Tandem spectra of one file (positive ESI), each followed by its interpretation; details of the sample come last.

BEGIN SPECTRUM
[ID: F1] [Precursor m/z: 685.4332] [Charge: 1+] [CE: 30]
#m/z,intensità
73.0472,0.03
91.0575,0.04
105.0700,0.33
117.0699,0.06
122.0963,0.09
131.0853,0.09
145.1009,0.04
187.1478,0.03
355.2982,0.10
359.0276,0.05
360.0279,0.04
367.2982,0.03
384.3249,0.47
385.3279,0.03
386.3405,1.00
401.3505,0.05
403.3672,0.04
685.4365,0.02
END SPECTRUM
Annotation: Best ion formula, uncertain: C42H63NaO4P+. Another ion of the same compound would help confirm this. The spectrum may be mixed. Retention time: 13.0 min.

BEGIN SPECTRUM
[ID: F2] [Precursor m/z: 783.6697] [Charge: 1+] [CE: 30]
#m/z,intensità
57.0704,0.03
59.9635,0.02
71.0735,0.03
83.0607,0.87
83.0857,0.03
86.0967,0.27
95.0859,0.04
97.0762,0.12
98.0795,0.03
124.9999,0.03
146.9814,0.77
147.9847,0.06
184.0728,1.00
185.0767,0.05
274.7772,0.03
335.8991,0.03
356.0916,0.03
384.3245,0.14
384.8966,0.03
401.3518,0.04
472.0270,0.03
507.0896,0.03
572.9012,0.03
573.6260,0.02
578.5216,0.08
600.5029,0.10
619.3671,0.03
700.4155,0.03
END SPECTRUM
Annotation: Low-mass fragments fit 97.0762 C5H9N2+, 86.0967 C5H12N+, 83.0607 C4H7N2+. The spectrum may be mixed. Retention time: 13.0 min.

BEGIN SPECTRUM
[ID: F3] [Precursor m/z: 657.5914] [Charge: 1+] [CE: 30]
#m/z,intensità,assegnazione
92.0395,0.06,
105.0699,0.39,C8H9+
113.9123,0.06,
117.0697,0.08,C9H9+
131.0848,0.08,C10H11+
209.9634,0.07,
227.0076,0.07,
272.8324,0.07,
355.2962,0.10,C20H39N2O3+
358.3097,1.00,C24H40NO+
384.3251,0.54,
400.6721,0.07,
407.7497,0.07,
548.2884,0.07,
628.4440,0.07,
642.6821,0.07,
END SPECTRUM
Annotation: Best ion formula, uncertain: C42H77N2O3+. Confidence 0.65. Retention time: 13.0 min.

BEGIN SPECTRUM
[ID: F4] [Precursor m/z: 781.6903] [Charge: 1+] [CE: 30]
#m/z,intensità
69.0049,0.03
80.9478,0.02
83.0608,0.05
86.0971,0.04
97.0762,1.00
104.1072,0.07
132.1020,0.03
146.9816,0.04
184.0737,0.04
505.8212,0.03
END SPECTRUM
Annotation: Low-mass fragments fit 104.1072 C5H14NO+, 97.0762 C5H9N2+, 83.0608 C4H7N2+. Retention time: 13.0 min.

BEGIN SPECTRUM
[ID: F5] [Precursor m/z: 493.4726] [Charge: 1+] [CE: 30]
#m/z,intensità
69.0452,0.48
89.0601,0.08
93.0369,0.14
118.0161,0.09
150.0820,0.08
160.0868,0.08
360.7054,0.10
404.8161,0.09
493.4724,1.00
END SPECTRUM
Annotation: Ranked ion formulas (unconfirmed): C31H61N2O2+ 0.25. Low-mass fragments fit 160.0868 C9H10N3+, 89.0601 C4H9O2+, 69.0452 C3H5N2+. Commonly read as 89.0601 (polyethylene glycol unit), though other structures fit. Retention time: 13.0 min.

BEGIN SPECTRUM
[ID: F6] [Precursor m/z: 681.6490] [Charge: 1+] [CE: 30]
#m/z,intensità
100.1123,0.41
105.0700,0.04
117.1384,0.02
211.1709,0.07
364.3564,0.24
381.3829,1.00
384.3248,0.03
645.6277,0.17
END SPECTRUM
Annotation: Composition C42H85N2O4+; not identified further. Retention time: 13.0 min.

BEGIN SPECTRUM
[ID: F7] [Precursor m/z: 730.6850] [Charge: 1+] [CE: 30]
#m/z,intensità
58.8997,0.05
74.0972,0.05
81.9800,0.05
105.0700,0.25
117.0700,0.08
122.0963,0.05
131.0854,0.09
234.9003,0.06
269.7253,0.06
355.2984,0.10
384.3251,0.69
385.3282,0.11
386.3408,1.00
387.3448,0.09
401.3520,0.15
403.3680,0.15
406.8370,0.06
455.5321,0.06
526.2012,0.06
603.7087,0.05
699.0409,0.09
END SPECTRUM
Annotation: Low-mass fragments fit 131.0854 C10H11+, 122.0963 C8H12N+, 117.0700 C9H9+, 105.0700 C8H9+. Retention time: 13.0 min.

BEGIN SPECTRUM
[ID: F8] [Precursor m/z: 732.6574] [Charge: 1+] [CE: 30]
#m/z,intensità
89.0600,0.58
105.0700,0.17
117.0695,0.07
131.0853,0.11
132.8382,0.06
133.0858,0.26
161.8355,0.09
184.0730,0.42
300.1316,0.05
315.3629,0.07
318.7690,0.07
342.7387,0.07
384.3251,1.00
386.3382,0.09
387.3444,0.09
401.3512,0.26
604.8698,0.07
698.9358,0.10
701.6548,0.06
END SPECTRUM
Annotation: Low-mass fragments fit 133.0858 C6H13O3+, 131.0853 C10H11+, 117.0695 C9H9+, 105.0700 C8H9+, 89.0600 C4H9O2+. Commonly read as 133.0858 (polyethylene glycol unit), 89.0600 (polyethylene glycol unit), though other structures fit. Retention time: 13.0 min.

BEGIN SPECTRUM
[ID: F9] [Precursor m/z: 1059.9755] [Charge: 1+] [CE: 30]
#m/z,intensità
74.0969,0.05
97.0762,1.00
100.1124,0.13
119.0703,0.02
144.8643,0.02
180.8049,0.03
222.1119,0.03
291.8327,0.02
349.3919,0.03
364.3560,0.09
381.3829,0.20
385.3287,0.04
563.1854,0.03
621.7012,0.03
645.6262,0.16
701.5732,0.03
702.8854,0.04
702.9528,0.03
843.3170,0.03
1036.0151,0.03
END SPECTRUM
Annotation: Low-mass fragments fit 100.1124 C6H14N+, 97.0762 C5H9N2+. Retention time: 13.0 min.

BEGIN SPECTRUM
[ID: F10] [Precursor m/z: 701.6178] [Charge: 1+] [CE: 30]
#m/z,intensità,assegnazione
105.0700,0.11,C8H9+
117.0699,0.07,C9H9+
122.0964,0.03,
131.0853,0.11,C10H11+
145.1010,0.05,C11H13+
159.1165,0.03,
173.1320,0.02,
187.1473,0.02,
201.1633,0.03,
215.1792,0.02,
355.2985,0.15,
367.2983,0.06,
384.3249,1.00,
401.3513,0.18,
END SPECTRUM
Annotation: Best ion formula, uncertain: C44H81N2O4+. Confidence 0.67. Retention time: 13.0 min.
Chance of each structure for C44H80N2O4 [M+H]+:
CCCCCCC(O)CCCCCCCCCCC(=O)NCc1cccc(CNC(=O)CCCCCCCCCCC(O)CCCCCC)c1: 0.51
something else: 0.49

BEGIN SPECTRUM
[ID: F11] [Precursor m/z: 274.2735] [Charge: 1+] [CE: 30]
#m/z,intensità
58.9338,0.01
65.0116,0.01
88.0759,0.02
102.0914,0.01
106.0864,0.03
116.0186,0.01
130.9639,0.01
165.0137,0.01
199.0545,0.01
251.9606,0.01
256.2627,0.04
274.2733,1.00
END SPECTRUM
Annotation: Composition C16H36NO2+; not identified further. Retention time: 13.0 min.

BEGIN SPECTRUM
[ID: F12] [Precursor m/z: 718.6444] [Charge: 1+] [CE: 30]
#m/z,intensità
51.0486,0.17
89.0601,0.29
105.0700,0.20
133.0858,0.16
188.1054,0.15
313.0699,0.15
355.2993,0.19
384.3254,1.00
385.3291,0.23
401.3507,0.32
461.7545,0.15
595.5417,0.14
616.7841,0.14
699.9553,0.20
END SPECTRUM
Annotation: Low-mass fragments fit 133.0858 C6H13O3+, 105.0700 C8H9+, 89.0601 C4H9O2+. Commonly read as 133.0858 (polyethylene glycol unit), 89.0601 (polyethylene glycol unit), though other structures fit. Retention time: 13.0 min.

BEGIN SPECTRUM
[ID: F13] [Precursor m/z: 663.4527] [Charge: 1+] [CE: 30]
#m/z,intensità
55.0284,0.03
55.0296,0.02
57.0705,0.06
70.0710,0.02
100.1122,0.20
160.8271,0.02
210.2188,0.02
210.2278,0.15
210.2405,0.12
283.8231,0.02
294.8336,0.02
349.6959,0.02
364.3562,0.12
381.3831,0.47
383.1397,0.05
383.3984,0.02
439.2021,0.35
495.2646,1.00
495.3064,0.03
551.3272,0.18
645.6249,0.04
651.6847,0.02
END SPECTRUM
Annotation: Likely formula C42H63O4P ([M+H]+, ion C42H64O4P+). Retention time: 13.1 min.

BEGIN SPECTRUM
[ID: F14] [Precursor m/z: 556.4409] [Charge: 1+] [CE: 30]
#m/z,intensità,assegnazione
53.0197,0.08,
89.0600,1.00,C4H9O2+
105.0701,0.11,C8H9+
133.0857,0.76,C6H13O3+
311.2937,0.19,
321.2893,0.11,
END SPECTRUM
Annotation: Likely formula C28H58O9 ([M+NH4]+, ion C28H62NO9+). Confidence 0.81. Retention time: 13.1 min.
Chance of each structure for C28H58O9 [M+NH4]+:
Octaethylene glycol monododecyl ether, CCCCCCCCCCCCOCCOCCOCCOCCOCCOCCOCCOCCO: 0.46
CCCCCCOCCOCCOCCOCCOCCOCCOCCOCCOCCCCCC: 0.13
CCCCCCCOCCOCCOCCOCCOCCOCCOCCOCCOCCCCC: 0.08
something else: 0.33

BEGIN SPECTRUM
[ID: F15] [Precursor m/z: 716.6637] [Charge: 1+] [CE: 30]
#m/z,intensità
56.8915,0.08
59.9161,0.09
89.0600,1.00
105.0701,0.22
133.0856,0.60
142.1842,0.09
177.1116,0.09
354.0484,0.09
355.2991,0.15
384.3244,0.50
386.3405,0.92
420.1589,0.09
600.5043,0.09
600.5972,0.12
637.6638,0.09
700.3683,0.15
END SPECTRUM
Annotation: Low-mass fragments fit 133.0856 C6H13O3+, 105.0701 C8H9+, 89.0600 C4H9O2+. Commonly read as 133.0856 (polyethylene glycol unit), 89.0600 (polyethylene glycol unit), though other structures fit. Retention time: 13.1 min.

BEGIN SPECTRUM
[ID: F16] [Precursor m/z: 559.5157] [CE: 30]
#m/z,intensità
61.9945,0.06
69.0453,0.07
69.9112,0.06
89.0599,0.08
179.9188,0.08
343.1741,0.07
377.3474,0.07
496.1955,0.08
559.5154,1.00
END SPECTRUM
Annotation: Composition C34H68N2NaO2+; not identified further. Another ion of the same compound would help confirm this. Retention time: 13.1 min.

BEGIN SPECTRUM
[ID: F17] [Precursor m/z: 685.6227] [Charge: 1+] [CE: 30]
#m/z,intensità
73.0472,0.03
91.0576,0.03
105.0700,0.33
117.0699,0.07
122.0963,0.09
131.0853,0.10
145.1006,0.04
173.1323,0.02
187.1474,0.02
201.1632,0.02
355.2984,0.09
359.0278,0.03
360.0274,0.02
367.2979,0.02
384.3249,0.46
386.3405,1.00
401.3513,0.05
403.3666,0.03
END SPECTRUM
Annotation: Best ion formula, uncertain: C44H81N2O3+. Retention time: 13.1 min.

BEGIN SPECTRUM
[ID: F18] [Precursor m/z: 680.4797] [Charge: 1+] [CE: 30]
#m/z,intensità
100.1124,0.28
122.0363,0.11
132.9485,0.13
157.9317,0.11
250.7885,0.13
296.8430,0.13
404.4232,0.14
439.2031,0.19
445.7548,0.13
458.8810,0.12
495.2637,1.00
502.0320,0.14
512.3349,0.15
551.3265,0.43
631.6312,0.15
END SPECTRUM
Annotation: Best ion formula, uncertain: C42H67NO4P+. Another ion of the same compound would help confirm this. Retention time: 13.1 min.

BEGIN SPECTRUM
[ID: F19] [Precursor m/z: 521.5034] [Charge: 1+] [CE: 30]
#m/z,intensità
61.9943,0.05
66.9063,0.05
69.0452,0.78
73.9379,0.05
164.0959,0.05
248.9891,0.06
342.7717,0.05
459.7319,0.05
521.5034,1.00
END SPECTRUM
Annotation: Ranked ion formulas (unconfirmed): C33H65N2O2+ 0.54. Low-mass fragments fit 69.0452 C3H5N2+. Retention time: 13.1 min.

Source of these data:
Mass spectrometer: Thermo Q Exactive HF-X Orbitrap
Preparation in this study: Plasma fractionated by FPLC (Superose 6); lipids extracted with MTBE/methanol/water with SPLASH internal standard; reversed-phase C30 LC-MS, Q Exactive HF-X, polarity switching, 200-1400 m/z.
Method: reversed phase C30, polarity switching
Run type: pooled QC
Sample: sample source: Plasma VLDL Fraction; chromatography: Reversed phase; Thermo Accucore C30 (150 x 2.1 mm, 2.6 µm); sec fraction: QC Pool
Dataset: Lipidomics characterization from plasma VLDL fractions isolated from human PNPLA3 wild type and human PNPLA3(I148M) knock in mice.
